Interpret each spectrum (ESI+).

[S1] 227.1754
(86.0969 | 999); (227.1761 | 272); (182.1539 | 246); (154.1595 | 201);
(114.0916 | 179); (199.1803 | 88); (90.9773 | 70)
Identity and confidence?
[M+H]+ of C12H22N2O2; a weak lead is Cyclo(L-leucyl-leucyl), CC(C)CC1NC(=O)C(CC(C)C)NC1=O or something close to it. It comes off at 166 s.
Peaks: m/z 86.0969 C5H12N+ loss of C7H11NO2; m/z 114.0916 C6H12NO+ loss of C6H11NO; m/z 154.1595 C10H20N+ loss of C2H3NO2; m/z 182.1539 C11H20NO+ loss of CH3NO; m/z 199.1803 C11H23N2O+ loss of CO; m/z 227.1761 precursor
Possible structures for C12H22N2O2 [M+H]+ (probability): 0.50 Cyclo(L-leucyl-leucyl), CC(C)CC1NC(=O)C(CC(C)C)NC1=O; 0.04 Cyclo-(Leu-Ile), CCC(C)C1N=C(O)C(CC(C)C)N=C1O; 0.46 something else

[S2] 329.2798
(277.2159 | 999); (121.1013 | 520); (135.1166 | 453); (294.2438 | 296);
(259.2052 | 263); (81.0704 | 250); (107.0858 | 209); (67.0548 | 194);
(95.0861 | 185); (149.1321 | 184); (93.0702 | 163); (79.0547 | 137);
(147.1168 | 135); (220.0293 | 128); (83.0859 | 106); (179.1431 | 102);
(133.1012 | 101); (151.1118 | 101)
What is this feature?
Neutral losses: H2O + NH3 to 294.2438. Low-mass fragments fit 151.1118 C10H15O+, 121.1013 C9H13+, 107.0858 C8H11+, 95.0861 C7H11+, 93.0702 C7H9+, 83.0859 C6H11+, 81.0704 C6H9+, 79.0547 C6H7+, 67.0548 C5H7+. It comes off at 206 s.

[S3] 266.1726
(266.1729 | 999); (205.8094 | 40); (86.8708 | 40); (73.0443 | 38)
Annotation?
The ion is C13H25NNaO3+. Another ion of the same compound would help confirm this. It comes off at 220 s.

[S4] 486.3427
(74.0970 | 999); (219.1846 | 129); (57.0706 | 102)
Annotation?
Formula candidates: C26H48NO7+, score 0.27. Low-mass fragments fit 74.0970 C4H12N+. It comes off at 257 s.

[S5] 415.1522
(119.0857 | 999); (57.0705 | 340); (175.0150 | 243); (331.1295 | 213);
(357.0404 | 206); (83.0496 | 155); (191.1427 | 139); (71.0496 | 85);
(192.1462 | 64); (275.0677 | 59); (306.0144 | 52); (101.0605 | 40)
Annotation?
Low-mass fragments fit 119.0857 C9H11+, 83.0496 C5H7O+, 71.0496 C4H7O+. It comes off at 289 s.

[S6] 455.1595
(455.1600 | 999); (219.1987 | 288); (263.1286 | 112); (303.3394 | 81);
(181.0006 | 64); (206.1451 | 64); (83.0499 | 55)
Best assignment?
Formula candidates: C19H27N4O7S+, score 0.12. It comes off at 336 s.

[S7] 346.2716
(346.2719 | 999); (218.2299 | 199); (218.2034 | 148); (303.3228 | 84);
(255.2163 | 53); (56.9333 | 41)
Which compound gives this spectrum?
The ion is C20H37NNaO2+. Another ion of the same compound would help confirm this. It comes off at 342 s.

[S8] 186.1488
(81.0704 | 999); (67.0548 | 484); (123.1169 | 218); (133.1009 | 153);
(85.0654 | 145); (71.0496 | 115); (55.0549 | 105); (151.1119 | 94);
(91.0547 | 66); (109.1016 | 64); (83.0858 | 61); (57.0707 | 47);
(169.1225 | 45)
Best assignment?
Ion C10H20NO2+, likely [M+NH4]+ of C10H16O2; structure open. It comes off at 344 s.
Peaks: m/z 55.0549 C4H7+ loss of C6H13NO2; m/z 57.0707 C4H9+ loss of C6H11NO2; m/z 67.0548 C5H7+ loss of C5H13NO2; m/z 71.0496 C4H7O+ loss of C6H13NO; m/z 81.0704 C6H9+ loss of C4H11NO2; m/z 83.0858 C6H11+ loss of C4H9NO2; m/z 85.0654 C5H9O+ loss of C5H11NO; m/z 91.0547 C7H7+ loss of C3H13NO2; m/z 109.1016 C8H13+ loss of C2H7NO2; m/z 123.1169 C9H15+ loss of CH5NO2; m/z 133.1009 C10H13+ loss of 2 H2O + NH3; m/z 151.1119 C10H15O+ loss of H2O + NH3; m/z 169.1225 C10H17O2+ loss of NH3

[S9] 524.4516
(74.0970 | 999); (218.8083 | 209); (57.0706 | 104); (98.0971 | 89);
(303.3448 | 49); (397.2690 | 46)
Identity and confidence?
The ion is C28H62NO7+. This scan alone may not settle the call. It comes off at 344 s.
Peaks: m/z 57.0706 C4H9+

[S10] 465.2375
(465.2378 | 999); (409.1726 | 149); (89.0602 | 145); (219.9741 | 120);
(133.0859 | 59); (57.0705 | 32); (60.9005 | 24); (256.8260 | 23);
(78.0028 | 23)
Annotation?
Low-mass fragments fit 133.0859 C6H13O3+, 89.0602 C4H9O2+. It comes off at 349 s.

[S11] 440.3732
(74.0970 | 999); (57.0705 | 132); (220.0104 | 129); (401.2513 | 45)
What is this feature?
Tentative composition C26H50NO4+. It comes off at 362 s.
Peaks: m/z 57.0705 C4H9+; m/z 74.0970 C4H12N+

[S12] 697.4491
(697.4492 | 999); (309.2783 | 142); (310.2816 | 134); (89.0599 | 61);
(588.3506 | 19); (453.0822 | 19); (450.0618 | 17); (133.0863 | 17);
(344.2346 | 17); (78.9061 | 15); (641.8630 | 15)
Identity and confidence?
Low-mass fragments fit 133.0863 C6H13O3+, 89.0599 C4H9O2+. It comes off at 363 s.

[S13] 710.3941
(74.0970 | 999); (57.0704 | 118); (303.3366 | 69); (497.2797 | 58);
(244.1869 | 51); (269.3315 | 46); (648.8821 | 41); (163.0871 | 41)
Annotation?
Low-mass fragments fit 74.0970 C4H12N+, 57.0704 C4H9+. It comes off at 370 s.

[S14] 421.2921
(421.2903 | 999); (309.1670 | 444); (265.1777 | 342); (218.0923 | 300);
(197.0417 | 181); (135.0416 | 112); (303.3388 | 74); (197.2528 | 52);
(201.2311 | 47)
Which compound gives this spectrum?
Unassigned. It comes off at 370 s.

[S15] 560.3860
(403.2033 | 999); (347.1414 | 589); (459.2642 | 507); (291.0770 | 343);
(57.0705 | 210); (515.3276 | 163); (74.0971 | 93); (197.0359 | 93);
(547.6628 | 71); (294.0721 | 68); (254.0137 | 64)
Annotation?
Low-mass fragments fit 74.0971 C4H12N+, 57.0705 C4H9+. It comes off at 375 s.

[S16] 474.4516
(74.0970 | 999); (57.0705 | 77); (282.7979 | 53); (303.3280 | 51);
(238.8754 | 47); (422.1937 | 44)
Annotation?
Formula candidates: C28H60NO4+, score 0.67. Assuming C28H60NO4+: assigned ions: 74.0970 C4H12N+, 57.0705 C4H9+. It comes off at 376 s.

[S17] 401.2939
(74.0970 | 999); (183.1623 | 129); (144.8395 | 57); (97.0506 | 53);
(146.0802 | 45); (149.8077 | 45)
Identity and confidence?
Low-mass fragments fit 97.0506 C3H5N4+, 74.0970 C4H12N+. It comes off at 403 s.

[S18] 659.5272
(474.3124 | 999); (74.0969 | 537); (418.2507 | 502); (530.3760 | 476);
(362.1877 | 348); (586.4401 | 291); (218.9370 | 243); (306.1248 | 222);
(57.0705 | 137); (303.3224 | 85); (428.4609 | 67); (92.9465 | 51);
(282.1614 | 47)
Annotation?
Low-mass fragments fit 74.0969 C4H12N+, 57.0705 C4H9+. It comes off at 443 s.

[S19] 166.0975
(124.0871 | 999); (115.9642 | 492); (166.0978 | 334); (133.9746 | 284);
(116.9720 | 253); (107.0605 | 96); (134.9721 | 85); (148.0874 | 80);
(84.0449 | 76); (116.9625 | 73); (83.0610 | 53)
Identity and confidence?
Ion C8H12N3O+, likely [M+H]+ of C8H11N3O; structure open. It comes off at 478 s.

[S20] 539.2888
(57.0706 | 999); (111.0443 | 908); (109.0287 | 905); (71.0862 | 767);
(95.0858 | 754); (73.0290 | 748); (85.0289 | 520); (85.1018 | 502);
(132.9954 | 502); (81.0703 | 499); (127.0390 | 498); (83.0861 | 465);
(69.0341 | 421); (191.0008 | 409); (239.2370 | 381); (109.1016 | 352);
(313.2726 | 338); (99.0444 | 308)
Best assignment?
Low-mass fragments fit 127.0390 C6H7O3+, 111.0443 C6H7O2+, 109.1016 C8H13+, 109.0287 C6H5O2+, 99.0444 C5H7O2+, 95.0858 C7H11+, 85.1018 C6H13+, 85.0289 C4H5O2+, 83.0861 C6H11+, 81.0703 C6H9+, 73.0290 C3H5O2+, 71.0862 C5H11+, 69.0341 C4H5O+. It comes off at 483 s.

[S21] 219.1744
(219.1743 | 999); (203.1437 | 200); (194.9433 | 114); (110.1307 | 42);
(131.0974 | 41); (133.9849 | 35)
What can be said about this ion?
Tentative composition C15H23O+. It comes off at 553 s.

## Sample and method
Sample origin: Escherichia coli
Mass spectrometer: Q Exactive HF
Preparation in this study: Cell extract incubated 2 h with E. coli CutA, precipitated/extracted with ethyl acetate, dried, resuspended in 50% MeOH; LC-MS on Q Exactive HF.
Sample: treatment: no protein control; genotype: wild type; extract: ethyl acetate, resuspended in 50% methanol; material: cell extract; strain: BW25113
Dataset: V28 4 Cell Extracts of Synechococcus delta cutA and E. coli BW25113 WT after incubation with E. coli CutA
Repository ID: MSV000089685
